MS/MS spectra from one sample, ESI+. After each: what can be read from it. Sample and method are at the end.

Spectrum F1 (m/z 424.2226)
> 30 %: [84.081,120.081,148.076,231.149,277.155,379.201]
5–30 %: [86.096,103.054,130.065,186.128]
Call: C24H30N3O4+; most likely C24H29N3O4 as [M+H]+. No structure assigned. (p = 0.77). It comes off at 175 s.
Assigned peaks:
  84.081 C5H10N+
  86.096 C5H12N+
  103.054 C8H7+
  120.081 C8H10N+
  130.065 C9H8N+
  148.076 C9H10NO+
  186.128 C13H16N+
  231.149 C14H19N2O+
  277.155 C15H21N2O3+
  379.201 C23H27N2O3+ loss of CH3NO

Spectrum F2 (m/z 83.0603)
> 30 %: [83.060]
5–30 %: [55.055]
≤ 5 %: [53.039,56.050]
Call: C4H7N2+; most likely C4H6N2 as [M+H]+. No structure assigned. It comes off at 171 s.

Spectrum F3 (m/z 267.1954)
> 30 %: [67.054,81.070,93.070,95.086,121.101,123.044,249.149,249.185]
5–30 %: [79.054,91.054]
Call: Precursor loses H2O to 249.185. Fragments with one fitting formula: 123.044 C7H7O2+, 121.101 C9H13+, 95.086 C7H11+, 93.070 C7H9+, 91.054 C7H7+, 81.070 C6H9+, 79.054 C6H7+, 67.054 C5H7+. Possible markers: 91.054 (benzyl or tropylium). Formula: undetermined. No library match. It comes off at 168 s.

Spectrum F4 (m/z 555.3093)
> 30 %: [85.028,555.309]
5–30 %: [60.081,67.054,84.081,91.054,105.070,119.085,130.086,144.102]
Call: Candidate ion formulas, none certain: C28H47N2O7S+ (score 0.59, explains 100%). If C28H47N2O7S+: peaks explained: 144.102 C7H14NO2+, 130.086 C6H12NO2+, 119.085 C9H11+, 105.070 C8H9+, 91.054 C7H7+, 85.028 C4H5O2+, 84.081 C5H10N+, 67.054 C5H7+, 60.081 C3H10N+. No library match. It comes off at 168 s.

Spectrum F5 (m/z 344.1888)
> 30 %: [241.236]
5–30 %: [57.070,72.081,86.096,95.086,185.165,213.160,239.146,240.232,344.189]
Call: Tentative composition C17H30NO4S+. A better scan would help confirm this. Some main peaks are unassigned, so the spectrum may be mixed. It comes off at 170 s.

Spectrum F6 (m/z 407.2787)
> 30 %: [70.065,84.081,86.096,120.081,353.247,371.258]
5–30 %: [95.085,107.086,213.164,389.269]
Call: Precursor loses H2O to 389.269, 2 H2O to 371.258, 3 H2O to 353.247. Fragments with one fitting formula: 120.081 C8H10N+, 107.086 C8H11+, 95.085 C7H11+, 86.096 C5H12N+, 84.081 C5H10N+, 70.065 C4H8N+. Possible markers: 120.081 (phenylalanine immonium), 86.096 (leucine or isoleucine immonium), 84.081 (lysine or pipecolate immonium). Formula: undetermined. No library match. It comes off at 169 s.

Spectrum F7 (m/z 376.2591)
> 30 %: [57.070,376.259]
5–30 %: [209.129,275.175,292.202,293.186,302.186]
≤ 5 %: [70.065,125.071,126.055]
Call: Likely CC(C)(C)C(=O)Nc1cc(NC(=O)C(C)(C)C)cc(NC(=O)C(C)(C)C)c1 (C21H33N3O3, [M+H]+). (p = 0.75). It comes off at 176 s.
Candidates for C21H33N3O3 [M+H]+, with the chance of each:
  CC(C)(C)C(=O)Nc1cc(NC(=O)C(C)(C)C)cc(NC(=O)C(C)(C)C)c1: 0.75
  none of these: 0.25
Assigned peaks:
  57.070 C4H9+ from *C(C)(C)C
  70.065 C4H8N+
  125.071 C6H9N2O+
  126.055 C6H8NO2+
  209.129 C11H17N2O2+
  275.175 C16H23N2O2+ from *c1cc(NC(=O)C(C)(C)C)cc(NC(=O)C(C)(C)C)c1
  292.202 C16H26N3O2+ from *Nc1cc(NC(=O)C(C)(C)C)cc(NC(=O)C(C)(C)C)c1
  293.186 C16H25N2O3+ loss of C5H9N
  302.186 C17H24N3O2+ loss of C4H10O
  376.259 C21H34N3O3+ precursor

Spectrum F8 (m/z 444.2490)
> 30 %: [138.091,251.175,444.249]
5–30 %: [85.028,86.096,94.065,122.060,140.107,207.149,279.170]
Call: Candidate ion formulas, none certain: C24H34N3O5+ (score 0.73, explains 100%). The first would be C24H33N3O5 as [M+H]+. If C24H34N3O5+: peaks explained: 279.170 C15H23N2O3+, 251.175 C14H23N2O2+, 207.149 C12H19N2O+, 140.107 C8H14NO+, 138.091 C8H12NO+, 122.060 C7H8NO+, 94.065 C6H8N+, 86.096 C5H12N+, 85.028 C4H5O2+. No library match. It comes off at 171 s.

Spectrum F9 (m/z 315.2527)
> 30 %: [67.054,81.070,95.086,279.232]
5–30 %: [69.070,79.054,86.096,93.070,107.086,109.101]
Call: Precursor loses 2 H2O to 279.232. Fragments with one fitting formula: 109.101 C8H13+, 107.086 C8H11+, 95.086 C7H11+, 93.070 C7H9+, 86.096 C5H12N+, 81.070 C6H9+, 79.054 C6H7+, 69.070 C5H9+, 67.054 C5H7+. Possible markers: 86.096 (leucine or isoleucine immonium). Formula: undetermined. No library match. It comes off at 169 s.

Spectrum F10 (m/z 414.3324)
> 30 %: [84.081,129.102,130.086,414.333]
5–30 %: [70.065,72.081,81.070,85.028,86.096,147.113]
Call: Candidate ion formulas, none certain: C22H44N3O4+ (score 0.65, explains 97%). The first would be C22H43N3O4 as [M+H]+. If C22H44N3O4+: assigned ions: 147.113 C6H15N2O2+, 130.086 C6H12NO2+, 129.102 C6H13N2O+, 86.096 C5H12N+, 85.028 C4H5O2+, 84.081 C5H10N+, 81.070 C6H9+, 72.081 C4H10N+, 70.065 C4H8N+. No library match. It comes off at 172 s.

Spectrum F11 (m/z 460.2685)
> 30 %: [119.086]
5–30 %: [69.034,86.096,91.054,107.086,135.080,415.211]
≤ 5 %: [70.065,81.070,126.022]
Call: Candidate ion formulas, none certain: C26H38NO6+ (score 0.77, explains 93%). If C26H38NO6+: main product ions: 415.211 C24H31O6+, 135.080 C9H11O+, 119.086 C9H11+, 107.086 C8H11+, 91.054 C7H7+, 86.096 C5H12N+, 81.070 C6H9+, 70.065 C4H8N+, 69.034 C4H5O+. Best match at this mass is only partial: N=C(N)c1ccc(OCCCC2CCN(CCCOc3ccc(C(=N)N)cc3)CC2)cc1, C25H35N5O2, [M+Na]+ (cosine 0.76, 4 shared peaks). It comes off at 179 s.

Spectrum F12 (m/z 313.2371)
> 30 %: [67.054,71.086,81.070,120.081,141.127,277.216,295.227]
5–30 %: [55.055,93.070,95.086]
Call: Precursor loses H2O to 295.227, 2 H2O to 277.216. Fragments with one fitting formula: 141.127 C9H17O+, 120.081 C8H10N+, 95.086 C7H11+, 93.070 C7H9+, 81.070 C6H9+, 71.086 C5H11+, 67.054 C5H7+, 55.055 C4H7+. Possible markers: 120.081 (phenylalanine immonium). Formula: undetermined. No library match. It comes off at 171 s.

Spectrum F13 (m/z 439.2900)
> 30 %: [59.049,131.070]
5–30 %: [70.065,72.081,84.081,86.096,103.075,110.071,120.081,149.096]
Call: Fragments with one fitting formula: 149.096 C10H13O+, 131.070 C6H11O3+, 120.081 C8H10N+, 110.071 C5H8N3+, 103.075 C5H11O2+, 86.096 C5H12N+, 84.081 C5H10N+, 72.081 C4H10N+, 70.065 C4H8N+, 59.049 C3H7O+. Possible markers: 86.096 (leucine or isoleucine immonium), 70.065 (proline immonium). Formula: undetermined. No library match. It comes off at 169 s.

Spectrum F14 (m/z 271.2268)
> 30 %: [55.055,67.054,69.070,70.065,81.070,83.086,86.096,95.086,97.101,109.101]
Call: Fragments with one fitting formula: 109.101 C8H13+, 97.101 C7H13+, 95.086 C7H11+, 83.086 C6H11+, 81.070 C6H9+, 70.065 C4H8N+, 69.070 C5H9+, 67.054 C5H7+, 55.055 C4H7+. Possible markers: 70.065 (proline immonium). Formula: undetermined. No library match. It comes off at 170 s.

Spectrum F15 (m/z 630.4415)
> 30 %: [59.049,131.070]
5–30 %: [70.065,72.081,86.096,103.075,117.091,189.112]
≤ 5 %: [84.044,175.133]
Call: Tentative composition C30H64NO12+. (p = 0.57). It comes off at 177 s.
Candidates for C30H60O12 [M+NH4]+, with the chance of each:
  CC(O)COC(C)COC(C)COC(C)COC(C)COC(C)COC(C)COC(C)COC(C)COC(C)C(=O)O (in silico): 0.07
  CC(O)COC(C)COC(C)COC(C)COC(C)COC(C)COC(C)COC(C)COC(C)COCCC(=O)O: 0.04
  none of these: 0.89
Assigned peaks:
  59.049 C3H7O+
  103.075 C5H11O2+
  117.091 C6H13O2+
  131.070 C6H11O3+
  175.133 C9H19O3+
  189.112 C9H17O4+

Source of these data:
Organism: Mus musculus
Acquired on: Q Exactive
Preparation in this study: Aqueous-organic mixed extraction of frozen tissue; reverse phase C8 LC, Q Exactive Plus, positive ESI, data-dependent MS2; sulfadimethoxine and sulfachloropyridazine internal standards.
Sample metadata: health: healthy; time: 89 days post infection; treatment: uninfected control; method: reverse phase C8, positive ESI, Q Exactive Plus, ddMS2; material: cecum tissue
Study: Mice GIMap Large-Intestine Positive
Repository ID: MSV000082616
